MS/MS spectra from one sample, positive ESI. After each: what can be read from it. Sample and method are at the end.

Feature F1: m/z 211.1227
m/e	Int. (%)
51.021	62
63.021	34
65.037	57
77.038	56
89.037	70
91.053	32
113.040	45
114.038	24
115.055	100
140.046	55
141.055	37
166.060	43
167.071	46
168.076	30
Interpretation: Best ion formula, uncertain: C14H15N2+. Estimated probability 0.58. tR 1.9 min.
Peaks:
  51.021 C4H3+
  65.037 C5H5+
  77.038 C6H5+
  89.037 C7H5+
  91.053 C7H7+
  115.055 C9H7+ (C5H8N2 lost)

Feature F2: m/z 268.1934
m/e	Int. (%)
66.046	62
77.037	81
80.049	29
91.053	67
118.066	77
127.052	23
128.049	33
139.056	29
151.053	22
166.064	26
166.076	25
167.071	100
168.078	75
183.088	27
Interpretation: Formula: undetermined. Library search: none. tR 1.9 min.

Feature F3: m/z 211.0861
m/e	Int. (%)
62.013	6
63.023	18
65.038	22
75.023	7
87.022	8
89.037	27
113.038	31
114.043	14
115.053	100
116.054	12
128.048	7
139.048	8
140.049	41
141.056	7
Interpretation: Likely formula C13H10N2O ([M+H]+, ion C13H11N2O+). Estimated probability 0.86. tR 1.9 min.
Peaks:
  63.023 C5H3+
  65.038 C5H5+
  89.037 C7H5+
  113.038 C9H5+ (C4H6N2O lost)
  115.053 C9H7+ (C4H4N2O lost)
  128.048 C9H6N+ (C4H5NO lost)
  140.049 C10H6N+ (C3H5NO lost)

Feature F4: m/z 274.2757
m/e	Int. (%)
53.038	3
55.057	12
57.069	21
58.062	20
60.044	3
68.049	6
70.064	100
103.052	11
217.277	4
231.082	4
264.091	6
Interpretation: Best ion formula, uncertain: C16H36NO2+. This scan alone may not settle the call. Estimated probability 0.79. tR 1.9 min.
Peaks:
  57.069 C4H9+
  68.049 C4H6N+
  70.064 C4H8N+
Candidates, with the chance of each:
  Lauryldiethanolamine, CCCCCCCCCCCCN(CCO)CCO as [M+H]+, p=23%
  Ethyl myristate, CCCCCCCCCCCCCC(=O)OCC as [M+NH4]+, p=4%
  none of these, p=73%

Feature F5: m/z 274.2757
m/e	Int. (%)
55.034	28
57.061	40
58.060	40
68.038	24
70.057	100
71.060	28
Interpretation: Best ion formula, uncertain: C16H36NO2+. This scan alone may not settle the call. Much of the strong signal is not assigned to this ion. tR 1.9 min.

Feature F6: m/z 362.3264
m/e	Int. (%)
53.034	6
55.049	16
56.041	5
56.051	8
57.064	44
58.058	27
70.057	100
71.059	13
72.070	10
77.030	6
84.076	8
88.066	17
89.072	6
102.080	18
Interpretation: The ion is C20H44NO4+. This scan alone may not settle the call. Much of the strong signal is not assigned to this ion. tR 1.9 min.

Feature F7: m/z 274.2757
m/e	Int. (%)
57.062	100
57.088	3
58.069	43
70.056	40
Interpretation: The ion is C16H36NO2+. This scan alone may not settle the call. Much of the strong signal is not assigned to this ion. tR 1.9 min.

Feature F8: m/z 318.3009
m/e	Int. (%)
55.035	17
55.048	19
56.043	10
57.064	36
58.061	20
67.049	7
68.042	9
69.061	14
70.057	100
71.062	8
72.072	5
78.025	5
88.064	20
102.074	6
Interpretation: Best ion formula, uncertain: C18H40NO3+. This scan alone may not settle the call. Much of the strong signal is not assigned to this ion. tR 1.9 min.

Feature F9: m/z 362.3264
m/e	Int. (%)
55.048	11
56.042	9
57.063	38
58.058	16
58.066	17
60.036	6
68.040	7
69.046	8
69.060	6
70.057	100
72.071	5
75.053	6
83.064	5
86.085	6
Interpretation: Best ion formula, uncertain: C20H44NO4+. This scan alone may not settle the call. Much of the strong signal is not assigned to this ion. tR 2.0 min.

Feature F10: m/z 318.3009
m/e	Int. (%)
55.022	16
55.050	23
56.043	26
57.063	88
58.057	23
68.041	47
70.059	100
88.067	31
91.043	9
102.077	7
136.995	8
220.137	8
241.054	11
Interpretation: Best ion formula, uncertain: C18H40NO3+. This scan alone may not settle the call. Much of the strong signal is not assigned to this ion. tR 2.0 min.

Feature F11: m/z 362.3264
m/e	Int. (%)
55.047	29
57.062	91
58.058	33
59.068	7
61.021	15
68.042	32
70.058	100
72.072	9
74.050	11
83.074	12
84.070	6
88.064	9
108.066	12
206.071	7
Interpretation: Best ion formula, uncertain: C20H44NO4+. This scan alone may not settle the call. Much of the strong signal is not assigned to this ion. tR 2.0 min.

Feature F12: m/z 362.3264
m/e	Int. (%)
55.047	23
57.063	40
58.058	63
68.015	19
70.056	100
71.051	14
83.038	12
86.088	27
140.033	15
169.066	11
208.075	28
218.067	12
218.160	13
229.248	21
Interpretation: The ion is C20H44NO4+. This scan alone may not settle the call. Much of the strong signal is not assigned to this ion. tR 2.0 min.

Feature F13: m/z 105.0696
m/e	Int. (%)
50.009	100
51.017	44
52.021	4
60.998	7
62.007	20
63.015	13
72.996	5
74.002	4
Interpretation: The ion is C8H9+. Much of the strong signal is not assigned to this ion. tR 2.0 min.

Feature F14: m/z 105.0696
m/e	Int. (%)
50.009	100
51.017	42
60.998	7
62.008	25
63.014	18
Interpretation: The ion is C8H9+. Much of the strong signal is not assigned to this ion. tR 2.0 min.

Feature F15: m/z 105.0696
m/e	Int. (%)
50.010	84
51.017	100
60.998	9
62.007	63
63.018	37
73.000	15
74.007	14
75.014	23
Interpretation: The ion is C8H9+. Much of the strong signal is not assigned to this ion. tR 2.0 min.

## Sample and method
Sample origin: Antarctic bacteria
Mass spectrometer: Agilent QTOF
Study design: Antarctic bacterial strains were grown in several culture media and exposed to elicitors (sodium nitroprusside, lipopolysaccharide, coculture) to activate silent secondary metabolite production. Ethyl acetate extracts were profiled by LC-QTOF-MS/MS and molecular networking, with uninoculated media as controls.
Treatment: lipopolysaccharide (LPS)
Medium: M2
Dataset: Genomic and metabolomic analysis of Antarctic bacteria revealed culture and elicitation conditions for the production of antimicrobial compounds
Keywords: Metabolome, Antarctic, Bacteria
